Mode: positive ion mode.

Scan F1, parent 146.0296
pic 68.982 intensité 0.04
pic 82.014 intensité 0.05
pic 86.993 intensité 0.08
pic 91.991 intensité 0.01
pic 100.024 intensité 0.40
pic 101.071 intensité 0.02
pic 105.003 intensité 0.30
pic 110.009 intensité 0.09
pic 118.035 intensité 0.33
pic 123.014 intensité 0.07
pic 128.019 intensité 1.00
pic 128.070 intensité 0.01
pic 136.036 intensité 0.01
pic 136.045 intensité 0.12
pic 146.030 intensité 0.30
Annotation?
Probably not a sample metabolite as such: magnesium adduct ion, MgC3H8NO4+. (p = 0.95). tR 14 s.

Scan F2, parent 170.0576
pic 58.066 intensité 0.04 C3H8N+ (C3H5KO2 lost)
pic 59.073 intensité 0.02
pic 71.073 intensité 0.01
pic 74.097 intensité 0.09 C4H12N+ (C2HKO2 lost)
pic 79.990 intensité 0.01
pic 82.063 intensité 0.10
pic 82.989 intensité 0.16 C2H4KO+ (C4H9NO lost)
pic 86.096 intensité 0.34 C5H12N+ (CHKO2 lost)
pic 110.984 intensité 0.23 C3H4KO2+ (C3H9N lost)
pic 111.005 intensité 0.01
pic 114.089 intensité 0.01
pic 140.068 intensité 0.31
pic 153.046 intensité 0.01
pic 170.058 intensité 1.00 precursor
Annotation?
Ion C6H13KNO2+, likely [M+K]+ of C6H13NO2; structure open. Another ion of the same compound would help confirm this. (p = 0.73). tR 19 s.

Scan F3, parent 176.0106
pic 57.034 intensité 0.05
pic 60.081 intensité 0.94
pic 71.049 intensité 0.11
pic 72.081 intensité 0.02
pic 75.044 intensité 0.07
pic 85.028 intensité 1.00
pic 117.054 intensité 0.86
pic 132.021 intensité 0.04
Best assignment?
Tentative composition C7H7KNO2+. Another ion of the same compound would help confirm this. tR 17 s.

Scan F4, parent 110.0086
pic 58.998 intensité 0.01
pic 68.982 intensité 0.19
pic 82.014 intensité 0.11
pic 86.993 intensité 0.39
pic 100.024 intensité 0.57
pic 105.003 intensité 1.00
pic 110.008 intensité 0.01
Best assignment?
Probably not a sample metabolite as such: magnesium adduct ion, MgC3H4NO2+. (p = 0.97). tR 15 s.

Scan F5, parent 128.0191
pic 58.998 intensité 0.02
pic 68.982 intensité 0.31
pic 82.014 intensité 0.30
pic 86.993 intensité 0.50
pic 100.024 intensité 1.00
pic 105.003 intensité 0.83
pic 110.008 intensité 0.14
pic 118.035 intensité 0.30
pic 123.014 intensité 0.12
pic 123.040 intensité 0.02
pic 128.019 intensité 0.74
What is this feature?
Probably not a sample metabolite as such: magnesium adduct ion, MgC3H6NO3+. (p = 0.73). tR 15 s.

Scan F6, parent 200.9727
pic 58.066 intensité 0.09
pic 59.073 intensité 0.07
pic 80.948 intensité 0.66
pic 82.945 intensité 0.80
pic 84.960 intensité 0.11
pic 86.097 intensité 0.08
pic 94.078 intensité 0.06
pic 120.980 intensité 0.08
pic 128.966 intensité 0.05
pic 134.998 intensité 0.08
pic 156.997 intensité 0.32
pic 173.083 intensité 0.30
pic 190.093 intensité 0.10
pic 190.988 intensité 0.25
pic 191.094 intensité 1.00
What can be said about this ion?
Probably not a sample metabolite as such: calcium adduct ion, CaC8H3NO3+. This scan alone may not settle the call. (p = 0.91). tR 16 s.

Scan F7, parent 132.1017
pic 58.065 intensité 0.19 C3H8N+ (C3H6O2 lost)
pic 59.073 intensité 0.19
pic 132.102 intensité 1.00 precursor
Identity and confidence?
Ion formula C6H14NO2+; adduct and structure open. (p = 1.00). tR 16 s.

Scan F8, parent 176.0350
pic 57.034 intensité 0.04 C3H5O+ (CH6NNaO2S lost)
pic 60.081 intensité 0.93 C3H10N+ (CHNaO3S lost)
pic 71.049 intensité 0.11 C4H7O+ (H4NNaO2S lost)
pic 72.081 intensité 0.02
pic 75.044 intensité 0.07 C3H7O2+ (CH4NNaOS lost)
pic 85.028 intensité 1.00 C4H5O2+ (H6NNaOS lost)
pic 117.054 intensité 0.89
pic 176.035 intensité 0.17 precursor
Annotation?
[M+Na]+ of C4H11NO3S; best candidate, uncertain: 2-(Dimethylamino)ethanesulfonic acid, CN(C)CCS(=O)(=O)O. Likely class: Organic sulfonic acids and derivatives. Another ion of the same compound would help confirm this. (p = 0.69). tR 19 s.

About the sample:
Source given for the study: environmental samples
Acquired on: Q Exactive
Preparation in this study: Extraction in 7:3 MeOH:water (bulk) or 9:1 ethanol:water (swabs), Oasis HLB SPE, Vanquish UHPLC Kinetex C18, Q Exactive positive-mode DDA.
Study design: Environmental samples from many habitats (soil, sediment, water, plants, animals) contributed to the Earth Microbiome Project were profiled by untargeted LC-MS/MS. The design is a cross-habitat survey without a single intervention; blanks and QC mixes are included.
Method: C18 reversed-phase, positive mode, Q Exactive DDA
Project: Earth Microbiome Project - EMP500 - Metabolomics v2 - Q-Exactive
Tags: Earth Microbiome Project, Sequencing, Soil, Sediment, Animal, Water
